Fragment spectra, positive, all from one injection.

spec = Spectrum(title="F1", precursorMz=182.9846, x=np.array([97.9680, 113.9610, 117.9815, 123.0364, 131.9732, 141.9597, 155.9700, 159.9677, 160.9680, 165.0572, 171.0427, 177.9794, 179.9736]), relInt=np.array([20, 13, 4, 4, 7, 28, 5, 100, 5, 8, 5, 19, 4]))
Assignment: Reads as inorganic or metal-containing ion. RT = 26 s

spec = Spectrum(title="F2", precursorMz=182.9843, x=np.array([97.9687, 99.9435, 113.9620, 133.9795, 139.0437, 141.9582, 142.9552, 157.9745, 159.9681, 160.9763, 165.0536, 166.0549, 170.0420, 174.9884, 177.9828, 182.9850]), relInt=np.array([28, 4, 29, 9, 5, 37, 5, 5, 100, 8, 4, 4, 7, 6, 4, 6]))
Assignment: Reads as inorganic or metal-containing ion. RT = 25 s

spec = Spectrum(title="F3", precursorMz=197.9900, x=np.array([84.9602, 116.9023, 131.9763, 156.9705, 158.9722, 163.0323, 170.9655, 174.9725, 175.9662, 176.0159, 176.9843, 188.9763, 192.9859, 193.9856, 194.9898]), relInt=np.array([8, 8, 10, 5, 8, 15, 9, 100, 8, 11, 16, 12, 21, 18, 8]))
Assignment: Reads as inorganic or metal-containing ion. RT = 48 s

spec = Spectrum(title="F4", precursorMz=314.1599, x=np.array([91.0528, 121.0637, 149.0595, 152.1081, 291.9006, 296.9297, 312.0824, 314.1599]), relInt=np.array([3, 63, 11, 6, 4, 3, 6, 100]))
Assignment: Ion formula probably C15H24NO6+. This scan alone may not settle the call. RT = 25 s

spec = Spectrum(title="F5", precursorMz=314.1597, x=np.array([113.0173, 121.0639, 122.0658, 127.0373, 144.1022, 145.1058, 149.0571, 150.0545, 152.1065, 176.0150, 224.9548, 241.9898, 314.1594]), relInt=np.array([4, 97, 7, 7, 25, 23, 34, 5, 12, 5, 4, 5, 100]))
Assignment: Losses from the precursor: C6H10O5 to 152.1065. Ion formula probably C15H24NO6+. This scan alone may not settle the call. RT = 20 s

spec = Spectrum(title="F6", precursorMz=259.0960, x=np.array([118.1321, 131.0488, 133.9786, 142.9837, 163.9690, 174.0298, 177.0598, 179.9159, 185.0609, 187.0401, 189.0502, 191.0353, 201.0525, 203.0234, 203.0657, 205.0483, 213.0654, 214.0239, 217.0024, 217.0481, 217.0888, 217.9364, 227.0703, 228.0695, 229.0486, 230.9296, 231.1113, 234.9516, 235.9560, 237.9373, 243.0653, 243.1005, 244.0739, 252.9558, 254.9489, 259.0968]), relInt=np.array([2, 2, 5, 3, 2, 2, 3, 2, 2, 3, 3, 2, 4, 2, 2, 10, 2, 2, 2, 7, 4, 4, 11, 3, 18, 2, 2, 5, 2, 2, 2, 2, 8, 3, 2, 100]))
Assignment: Losses from the precursor: CH4O to 227.0703, C3H6 to 217.0481. The ion is C15H15O4+. RT = 56 s

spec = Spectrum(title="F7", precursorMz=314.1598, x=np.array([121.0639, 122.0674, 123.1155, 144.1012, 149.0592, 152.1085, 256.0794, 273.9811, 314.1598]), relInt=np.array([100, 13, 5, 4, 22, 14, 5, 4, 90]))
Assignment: Ion formula probably C15H24NO6+. This scan alone may not settle the call. RT = 25 s

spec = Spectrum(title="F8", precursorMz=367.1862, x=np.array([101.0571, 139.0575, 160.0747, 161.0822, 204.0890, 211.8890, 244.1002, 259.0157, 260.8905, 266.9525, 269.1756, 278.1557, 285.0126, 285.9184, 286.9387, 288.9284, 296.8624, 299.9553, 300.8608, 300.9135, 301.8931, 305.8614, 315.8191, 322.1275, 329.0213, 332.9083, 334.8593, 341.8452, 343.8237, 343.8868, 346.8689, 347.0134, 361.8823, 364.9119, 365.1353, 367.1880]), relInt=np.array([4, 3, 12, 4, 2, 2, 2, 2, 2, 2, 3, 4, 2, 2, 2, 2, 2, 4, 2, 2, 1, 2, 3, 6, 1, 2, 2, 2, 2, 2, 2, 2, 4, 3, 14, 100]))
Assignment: Losses from the precursor: C2H7N to 322.1275. RT = 41 s

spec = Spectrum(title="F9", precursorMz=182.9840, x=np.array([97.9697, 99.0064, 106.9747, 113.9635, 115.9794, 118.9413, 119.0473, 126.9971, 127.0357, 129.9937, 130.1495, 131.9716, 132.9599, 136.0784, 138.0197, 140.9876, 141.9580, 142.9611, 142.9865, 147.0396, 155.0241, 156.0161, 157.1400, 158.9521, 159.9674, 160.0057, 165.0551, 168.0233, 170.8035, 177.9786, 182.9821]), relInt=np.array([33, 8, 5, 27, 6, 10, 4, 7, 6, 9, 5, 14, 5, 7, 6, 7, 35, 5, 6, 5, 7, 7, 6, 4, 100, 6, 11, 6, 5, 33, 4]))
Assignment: Reads as inorganic or metal-containing ion. RT = 21 s

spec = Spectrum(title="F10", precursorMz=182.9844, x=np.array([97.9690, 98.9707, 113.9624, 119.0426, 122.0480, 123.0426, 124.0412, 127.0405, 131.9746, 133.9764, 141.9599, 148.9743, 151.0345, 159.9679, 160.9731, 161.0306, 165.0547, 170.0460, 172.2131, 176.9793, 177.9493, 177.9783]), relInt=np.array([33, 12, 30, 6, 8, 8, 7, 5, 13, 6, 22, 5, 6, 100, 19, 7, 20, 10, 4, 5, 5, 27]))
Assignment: Reads as inorganic or metal-containing ion. RT = 27 s

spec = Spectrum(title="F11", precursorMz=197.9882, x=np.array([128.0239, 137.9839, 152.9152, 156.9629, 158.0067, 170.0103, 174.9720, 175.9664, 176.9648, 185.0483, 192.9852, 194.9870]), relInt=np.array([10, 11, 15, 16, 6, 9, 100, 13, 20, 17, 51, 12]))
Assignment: Reads as inorganic or metal-containing ion. RT = 36 s

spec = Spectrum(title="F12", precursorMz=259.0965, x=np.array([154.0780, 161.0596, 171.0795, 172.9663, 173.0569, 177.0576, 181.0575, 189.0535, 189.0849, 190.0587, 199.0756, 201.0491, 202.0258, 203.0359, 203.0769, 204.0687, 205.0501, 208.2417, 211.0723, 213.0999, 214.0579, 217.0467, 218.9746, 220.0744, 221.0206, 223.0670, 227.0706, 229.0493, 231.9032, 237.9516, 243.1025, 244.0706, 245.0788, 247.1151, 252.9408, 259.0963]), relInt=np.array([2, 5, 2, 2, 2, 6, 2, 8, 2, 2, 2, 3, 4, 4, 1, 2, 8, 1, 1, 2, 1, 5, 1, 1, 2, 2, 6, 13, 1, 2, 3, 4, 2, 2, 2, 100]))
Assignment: Losses from the precursor: CH4O to 227.0706, C2H4O2 to 199.0756. Ion formula probably C15H15O4+. RT = 23 s

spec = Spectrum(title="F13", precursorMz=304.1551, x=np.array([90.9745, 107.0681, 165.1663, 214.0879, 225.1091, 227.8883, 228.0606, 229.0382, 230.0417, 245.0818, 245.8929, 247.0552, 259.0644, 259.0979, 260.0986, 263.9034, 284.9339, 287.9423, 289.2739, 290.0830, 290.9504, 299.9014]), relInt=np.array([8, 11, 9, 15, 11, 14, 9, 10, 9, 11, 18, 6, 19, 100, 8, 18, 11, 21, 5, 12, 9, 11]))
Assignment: Losses from the precursor: C3H9N to 245.0818. Ion formula probably C17H22NO4+. This scan alone may not settle the call. Some main peaks are unassigned, so the spectrum may be mixed. RT = 50 s

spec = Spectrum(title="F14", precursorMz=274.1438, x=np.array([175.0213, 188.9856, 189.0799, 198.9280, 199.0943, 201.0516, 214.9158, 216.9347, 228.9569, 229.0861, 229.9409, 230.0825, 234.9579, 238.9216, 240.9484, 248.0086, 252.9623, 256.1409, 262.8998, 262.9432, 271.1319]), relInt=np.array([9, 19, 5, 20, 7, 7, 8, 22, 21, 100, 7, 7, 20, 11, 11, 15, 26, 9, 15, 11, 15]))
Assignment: Losses from the precursor: C2H7N to 229.0861. Ion formula probably C16H20NO3+. This scan alone may not settle the call. Some main peaks are unassigned, so the spectrum may be mixed. RT = 29 s

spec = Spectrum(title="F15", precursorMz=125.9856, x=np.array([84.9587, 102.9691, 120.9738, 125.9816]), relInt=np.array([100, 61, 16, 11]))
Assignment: Reads as calcium adduct ion (CaC3H4NO2+). This scan alone may not settle the call. RT = 31 s

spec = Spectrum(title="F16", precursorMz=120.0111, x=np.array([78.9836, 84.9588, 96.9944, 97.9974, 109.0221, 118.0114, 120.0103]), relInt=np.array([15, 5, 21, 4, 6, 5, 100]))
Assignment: Ion formula probably C3H6NO2S+. This scan alone may not settle the call. RT = 34 s

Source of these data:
Species: Citrus sinensis
Acquired on: maXis 4G
Preparation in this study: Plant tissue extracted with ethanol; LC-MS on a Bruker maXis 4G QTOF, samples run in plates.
Run details: material: Budwood; strain: Hamlin
Dataset: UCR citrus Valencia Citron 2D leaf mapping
